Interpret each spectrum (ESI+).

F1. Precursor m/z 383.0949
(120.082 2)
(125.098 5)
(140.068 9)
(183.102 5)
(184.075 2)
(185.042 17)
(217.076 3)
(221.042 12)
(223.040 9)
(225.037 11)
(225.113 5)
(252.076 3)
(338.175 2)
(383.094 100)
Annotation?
Mass differences fit C6H10O5 to 221.042. RT 60 s.

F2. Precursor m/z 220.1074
(82.066 18) "C5H8N+"
(86.097 8)
(90.055 8) "C3H8NO2+"
(94.066 20) "C6H8N+"
(95.061 70) "C5H7N2+"
(96.064 4)
(132.081 10) "C9H10N+ (C2H4N2O2 lost)"
(132.102 11)
(158.060 6) "C10H8NO+ (CH6N2O lost)"
(173.128 6)
(175.087 20) "C10H11N2O+ (CH3NO lost)"
(176.118 100) "C10H14N3+ (CO2 lost)"
(177.122 14)
Which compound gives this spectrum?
C11H14N3O2+; most likely C11H13N3O2 as [M+H]+. No structure assigned. Confidence 0.78. RT 40 s.

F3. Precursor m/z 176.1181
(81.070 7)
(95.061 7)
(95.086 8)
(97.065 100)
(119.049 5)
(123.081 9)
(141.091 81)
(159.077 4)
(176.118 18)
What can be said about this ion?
Composition C10H14N3+; not identified further. A better scan would help confirm this. Some main peaks are unassigned, so the spectrum may be mixed. RT 41 s.

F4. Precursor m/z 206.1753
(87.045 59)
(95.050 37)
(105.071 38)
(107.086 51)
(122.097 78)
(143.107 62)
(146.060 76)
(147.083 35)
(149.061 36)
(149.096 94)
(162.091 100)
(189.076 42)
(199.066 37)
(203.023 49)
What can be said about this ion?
Best ion formula, uncertain: C10H24NO3+. A better scan would help confirm this. Some main peaks are unassigned, so the spectrum may be mixed. RT 52 s.

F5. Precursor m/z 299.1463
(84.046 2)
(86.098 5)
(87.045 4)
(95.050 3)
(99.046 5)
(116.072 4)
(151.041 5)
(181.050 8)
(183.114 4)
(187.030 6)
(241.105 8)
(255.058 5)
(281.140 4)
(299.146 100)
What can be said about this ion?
Not annotated. RT 45 s.

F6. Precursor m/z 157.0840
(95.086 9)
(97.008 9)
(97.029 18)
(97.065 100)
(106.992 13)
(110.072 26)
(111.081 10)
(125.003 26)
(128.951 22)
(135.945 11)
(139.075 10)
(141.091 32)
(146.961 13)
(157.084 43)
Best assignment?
Best ion formula, uncertain: C6H14NaO3+. This spectrum alone may not be enough to confirm it. RT 44 s.

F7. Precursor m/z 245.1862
(86.097 54) "C5H12N+"
(116.071 100) "C5H10NO2+"
(118.086 9) "C5H12NO2+"
(124.087 9)
(132.102 37) "C6H14NO2+"
(182.154 49) "C11H20NO+ (CH5NO2 lost)"
(184.097 10)
(199.064 45)
(201.123 28) "C9H17N2O3+ (C3H8 lost)"
(217.075 57)
(227.060 11)
(227.175 34) "C12H23N2O2+ (H2O lost)"
(228.162 13)
(245.186 21) "C12H25N2O3+ precursor"
Best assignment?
C12H25N2O3+; most likely C12H24N2O3 as [M+H]+. No structure assigned. Class: Carboxylic acids and derivatives. Confidence 0.79. RT 50 s.

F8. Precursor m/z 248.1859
(85.065 51) "C5H9O+"
(86.097 64)
(88.041 31)
(95.087 26)
(107.087 23)
(109.065 53) "C7H9O+"
(125.097 26)
(127.076 42) "C7H11O2+"
(132.102 49)
(155.107 68) "C9H15O2+ (C3H11NO2 lost)"
(167.107 100) "C10H15O2+ (C2H11NO2 lost)"
(183.013 48)
(185.117 93) "C10H17O3+ (C2H9NO lost)"
(201.123 42)
What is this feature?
Best ion formula, uncertain: C12H26NO4+. Confidence 0.78. RT 47 s.

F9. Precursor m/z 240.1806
(89.060 44) "C4H9O2+"
(107.071 5) "C4H11O3+"
(133.086 30)
(151.097 4) "C6H15O4+ (C4H11NO lost)"
(171.010 4)
(177.114 7)
(195.123 100) "C8H19O5+ (C2H7N lost)"
(196.129 11)
(217.016 7)
(223.112 6)
What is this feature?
[M+NH4]+ of C10H22O5, probably 3,6,9,12-Tetraoxatetradecan-1-ol, CCOCCOCCOCCOCCO. Class: Organooxygen compounds. Confidence 0.71. RT 39 s.
Possible structures for C10H22O5 [M+NH4]+ (probability): 0.71 3,6,9,12-Tetraoxatetradecan-1-ol, CCOCCOCCOCCOCCO | 0.29 none of these

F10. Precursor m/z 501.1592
(86.097 1)
(113.096 1) "C7H13O+"
(122.035 1)
(137.061 5)
(140.070 1)
(149.062 1)
(206.058 4) "C11H10O4+•"
(207.063 1)
(314.161 1)
(317.084 18) "C11H18NaO9+"
(318.092 2)
(369.121 3)
(501.158 100) "C20H30NaO13+ precursor"
Identity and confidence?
[M+Na]+ of C20H30O13; a weak lead is COc1cc(OC)c(OC2OC(COC3OCC(O)(CO)C3O)C(O)C(O)C2O)c(OC)c1 or something close to it. Class: Organooxygen compounds. Confidence 0.51. RT 41 s.

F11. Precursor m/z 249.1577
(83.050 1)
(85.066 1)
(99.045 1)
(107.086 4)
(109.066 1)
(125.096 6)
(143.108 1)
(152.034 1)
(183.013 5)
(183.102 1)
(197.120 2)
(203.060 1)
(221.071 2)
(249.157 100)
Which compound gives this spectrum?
Best ion formula, uncertain: C12H22N2NaO2+. A better scan would help confirm this. RT 57 s.

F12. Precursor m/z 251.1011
(107.086 24) "C8H11+"
(109.065 9) "C7H9O+"
(120.081 15) "C8H10N+"
(121.040 17) "C6H5N2O+"
(125.096 34)
(143.107 12) "C8H15O2+"
(152.031 13) "C5H7NNaO3+ (C5H9NO lost)"
(154.091 27)
(163.097 60) "C7H15O4+ (C3HN2Na lost)"
(166.086 23) "C9H12NO2+ (CH4NNaO2 lost)"
(171.085 12)
(193.083 18) "C9H14NaO3+ (CH2N2O lost)"
(235.108 47)
(251.101 100) "C10H16N2NaO4+ precursor"
Best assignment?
Best ion formula, uncertain: C10H16N2NaO4+. A better scan would help confirm this. Confidence 0.72. RT 61 s.
Possible structures for C10H16N2O4 [M+Na]+ (probability): 0.23 3-(3,6-dioxo-5-propan-2-ylpiperazin-2-yl)propanoic acid, CC(C)C1NC(=O)C(CCC(=O)O)NC1=O | 0.77 none of these

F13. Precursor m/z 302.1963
(81.070 7) "C6H9+"
(84.081 6) "C5H10N+ tetrahydropyridinium (piperidine type)"
(86.097 7) "C5H12N+"
(102.092 100) "C5H12NO+"
(103.095 6)
(123.044 11) "C7H7O2+"
(123.117 28) "C9H15+"
(128.107 4) "C7H14NO+"
(137.060 5) "C8H9O2+"
(139.039 6) "C7H7O3+"
(147.044 6) "C9H7O2+"
(151.039 29) "C8H7O3+"
(165.054 4) "C9H9O3+"
(302.196 68) "C15H28NO5+ precursor"
What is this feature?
[M+H]+ of C15H27NO5, probably CC1(C)CC(OC(=O)CCC(=O)O)CC(C)(C)N1CCO. Confidence 0.71. RT 56 s.
Possible structures for C15H27NO5 [M+H]+ (probability): 0.71 CC1(C)CC(OC(=O)CCC(=O)O)CC(C)(C)N1CCO | 0.29 none of these

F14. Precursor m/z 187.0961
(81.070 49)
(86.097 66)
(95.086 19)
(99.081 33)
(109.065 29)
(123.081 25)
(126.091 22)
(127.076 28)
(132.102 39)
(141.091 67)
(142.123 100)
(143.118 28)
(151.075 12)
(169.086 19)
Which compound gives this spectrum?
Mass differences fit H2O to 169.086, 2 H2O to 151.075, CH2O2 to 141.091, C2H4O2 to 127.076. Fragments with one fitting formula: 141.091 C8H13O2+, 127.076 C7H11O2+, 126.091 C7H12NO+, 109.065 C7H9O+, 99.081 C6H11O+, 95.086 C7H11+, 81.070 C6H9+. RT 45 s.

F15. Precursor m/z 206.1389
(76.076 100) "C3H10NO+"
(81.070 8) "C6H9+"
(85.065 7) "C5H9O+"
(95.050 11) "C6H7O+"
(102.055 29) "C4H8NO2+"
(103.076 7) "C5H11O2+"
(109.065 7) "C7H9O+ (C2H11NO3 lost)"
(120.081 18) "C8H10N+ (CH10O4 lost)"
(161.012 7)
(170.118 24) "C9H16NO2+ (2 H2O lost)"
(171.065 12)
(188.128 43) "C9H18NO3+ (H2O lost)"
(189.132 7)
(206.138 88) "C9H20NO4+ precursor"
What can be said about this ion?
[M+H]+ of C9H19NO4, probably Dexpanthenol, CC(C)(CO)C(O)C(=O)NCCCO. Confidence 0.79. RT 41 s.
Possible structures for C9H19NO4 [M+H]+ (probability): 0.79 Dexpanthenol, CC(C)(CO)C(O)C(=O)NCCCO | 0.21 none of these

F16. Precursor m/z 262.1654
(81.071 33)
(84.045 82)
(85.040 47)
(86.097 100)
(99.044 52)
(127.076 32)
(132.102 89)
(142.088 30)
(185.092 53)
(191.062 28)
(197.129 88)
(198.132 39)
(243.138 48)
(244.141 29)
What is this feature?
Best ion formula, uncertain: C12H24NO5+. A better scan would help confirm this. RT 42 s.

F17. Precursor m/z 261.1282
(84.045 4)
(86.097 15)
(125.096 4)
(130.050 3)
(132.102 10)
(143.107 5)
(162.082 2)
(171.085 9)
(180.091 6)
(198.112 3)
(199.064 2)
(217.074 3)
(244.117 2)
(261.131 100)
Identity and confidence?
Fragments with one fitting formula: 143.107 C8H15O2+, 132.102 C6H14NO2+, 130.050 C5H8NO3+, 86.097 C5H12N+, 84.045 C4H6NO+. Possible markers: 86.097 (leucine or isoleucine immonium), 84.045 (glutamate or glutamine fragment). RT 58 s.

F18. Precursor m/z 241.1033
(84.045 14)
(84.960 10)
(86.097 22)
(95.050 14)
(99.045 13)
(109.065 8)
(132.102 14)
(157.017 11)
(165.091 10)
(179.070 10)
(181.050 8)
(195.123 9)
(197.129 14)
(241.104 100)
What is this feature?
Fragments with one fitting formula: 99.045 C5H7O2+. RT 43 s.

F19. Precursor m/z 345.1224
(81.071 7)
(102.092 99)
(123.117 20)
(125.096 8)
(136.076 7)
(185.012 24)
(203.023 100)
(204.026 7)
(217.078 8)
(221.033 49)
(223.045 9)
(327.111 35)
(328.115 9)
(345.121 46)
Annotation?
Mass differences fit H2O to 327.111. Fragments with one fitting formula: 136.076 C8H10NO+, 123.117 C9H15+, 102.092 C5H12NO+, 81.071 C6H9+. RT 56 s.

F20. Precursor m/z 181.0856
(95.050 32) "C6H7O+ (C4H6O2 lost)"
(99.044 31) "C5H7O2+ (C5H6O lost)"
(113.964 100)
(121.065 18) "C8H9O+ (C2H4O2 lost)"
(123.044 39) "C7H7O2+ (C3H6O lost)"
(131.974 50)
(135.080 34)
(136.076 55)
(139.076 17) "C8H11O2+ (C2H2O lost)"
(141.959 24)
(159.969 29)
(163.075 26) "C10H11O2+ (H2O lost)"
(165.055 18) "C9H9O3+ (CH4 lost)"
(181.087 39) "C10H13O3+ precursor"
What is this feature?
Best ion formula, uncertain: C10H13O3+. Confidence 0.67. RT 48 s.

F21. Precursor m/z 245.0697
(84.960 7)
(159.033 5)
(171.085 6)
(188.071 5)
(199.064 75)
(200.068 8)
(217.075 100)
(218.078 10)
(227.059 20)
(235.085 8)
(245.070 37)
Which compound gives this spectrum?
Reads as metal adduct ion. Confidence 0.85. RT 58 s.

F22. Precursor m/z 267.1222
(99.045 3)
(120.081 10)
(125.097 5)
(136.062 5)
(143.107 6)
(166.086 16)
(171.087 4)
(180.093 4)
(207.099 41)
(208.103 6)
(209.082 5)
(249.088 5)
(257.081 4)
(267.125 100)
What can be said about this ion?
Fragments with one fitting formula: 143.107 C8H15O2+, 136.062 C5H6N5+, 120.081 C8H10N+. Possible markers: 120.081 (phenylalanine immonium). RT 63 s.

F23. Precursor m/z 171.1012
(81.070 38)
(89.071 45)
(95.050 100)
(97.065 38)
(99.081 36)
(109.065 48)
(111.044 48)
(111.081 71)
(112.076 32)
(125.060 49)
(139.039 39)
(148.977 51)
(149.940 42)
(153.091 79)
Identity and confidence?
Mass differences fit H2O to 153.091, C2H6O to 125.060, C2H4O2 to 111.081. Fragments with one fitting formula: 125.060 C7H9O2+, 112.076 C6H10NO+, 111.081 C7H11O+, 111.044 C6H7O2+, 109.065 C7H9O+, 99.081 C6H11O+, 97.065 C6H9O+, 95.050 C6H7O+, 81.070 C6H9+. RT 40 s.

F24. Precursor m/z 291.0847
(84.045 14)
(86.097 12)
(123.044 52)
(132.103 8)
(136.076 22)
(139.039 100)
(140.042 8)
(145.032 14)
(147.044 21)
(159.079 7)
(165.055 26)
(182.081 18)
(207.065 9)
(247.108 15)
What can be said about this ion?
Fragments with one fitting formula: 139.039 C7H7O3+, 136.076 C8H10NO+, 123.044 C7H7O2+, 86.097 C5H12N+, 84.045 C4H6NO+. Possible markers: 136.076 (tyrosine immonium). RT 58 s.

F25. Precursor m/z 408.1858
(167.070 100) "C9H11O3+"
(168.074 11)
(188.071 4) "C11H10NO2+"
(193.086 6) "C11H13O3+"
(211.096 15) "C11H15O4+"
(229.107 10) "C11H17O5+"
(303.086 7)
What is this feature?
[M+NH4]+ of C17H26O10; a weak lead is COc1cc(CC(O)CO)cc(OC)c1OC1OC(CO)C(O)C(O)C1O or something close to it. Confidence 0.52. RT 56 s.
Possible structures for C17H26O10 [M+NH4]+ (probability): 0.52 COc1cc(CC(O)CO)cc(OC)c1OC1OC(CO)C(O)C(O)C1O | 0.10 Todatriol glucoside, COc1cc(CC(O)COC2OC(CO)C(O)C(O)C2O)cc(O)c1OC | 0.06 COc1cc(CC(O)COC2OC(CO)C(O)C(O)C2O)cc(OC)c1O | 0.32 none of these

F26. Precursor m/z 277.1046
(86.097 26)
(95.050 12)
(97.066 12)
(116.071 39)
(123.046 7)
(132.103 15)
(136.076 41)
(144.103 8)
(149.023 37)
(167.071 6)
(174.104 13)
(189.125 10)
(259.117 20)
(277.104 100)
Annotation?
Fragments with one fitting formula: 136.076 C8H10NO+, 116.071 C5H10NO2+, 86.097 C5H12N+. Possible markers: 136.076 (tyrosine immonium), 86.097 (leucine or isoleucine immonium). RT 49 s.

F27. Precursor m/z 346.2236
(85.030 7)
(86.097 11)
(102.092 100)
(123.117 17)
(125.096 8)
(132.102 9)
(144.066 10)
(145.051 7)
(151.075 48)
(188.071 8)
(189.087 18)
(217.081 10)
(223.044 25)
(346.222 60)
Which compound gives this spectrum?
Candidate ion formulas, none certain: C17H32NO6+ (51% of fragment height). Fragments with one fitting formula: 144.066 C6H10NO3+, 132.102 C6H14NO2+, 123.117 C9H15+, 102.092 C5H12NO+, 86.097 C5H12N+. RT 62 s.

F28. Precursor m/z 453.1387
(123.044 44) "C7H7O2+"
(139.039 100) "C7H7O3+"
(140.042 7)
(147.044 14) "C9H7O2+"
(165.055 21) "C9H9O3+"
(188.071 6)
(207.066 7) "C11H11O4+"
(291.086 26) "C15H15O6+"
(292.090 5)
Which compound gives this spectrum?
[M+H]+ of C21H24O11; a weak lead is Catechin 7-O-glucopyranoside, OCC1OC(Oc2cc(O)c3c(c2)OC(c2ccc(O)c(O)c2)C(O)C3)C(O)C(O)C1O or something close to it. Class: Flavonoids. Confidence 0.50. RT 62 s.
Possible structures for C21H24O11 [M+H]+ (probability): 0.50 Catechin 7-O-glucopyranoside, OCC1OC(Oc2cc(O)c3c(c2)OC(c2ccc(O)c(O)c2)C(O)C3)C(O)C(O)C1O | 0.17 Catechin-5-O-glucoside, OCC1OC(Oc2cc(O)cc3c2CC(O)C(c2ccc(O)c(O)c2)O3)C(O)C(O)C1O | 0.07 Catechin 4'-O-glucopyranoside, OCC1OC(Oc2ccc(C3Oc4cc(O)cc(O)c4CC3O)cc2O)C(O)C(O)C1O | 0.05 Catechin 3'-glucoside, OCC1OC(Oc2cc(C3Oc4cc(O)cc(O)c4CC3O)ccc2O)C(O)C(O)C1O | 0.21 none of these

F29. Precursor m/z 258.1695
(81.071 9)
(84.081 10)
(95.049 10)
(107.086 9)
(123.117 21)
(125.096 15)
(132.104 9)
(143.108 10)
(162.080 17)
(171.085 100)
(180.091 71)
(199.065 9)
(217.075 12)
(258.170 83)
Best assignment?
Best ion formula, uncertain: C13H24NO4+. This spectrum alone may not be enough to confirm it. Some main peaks are unassigned, so the spectrum may be mixed. RT 63 s.

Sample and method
Species: Homo sapiens
MS platform: Q Exactive
Preparation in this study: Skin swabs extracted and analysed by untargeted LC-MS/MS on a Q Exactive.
Run details: material: skin swab
Dataset: MS Person Group 2
Tags: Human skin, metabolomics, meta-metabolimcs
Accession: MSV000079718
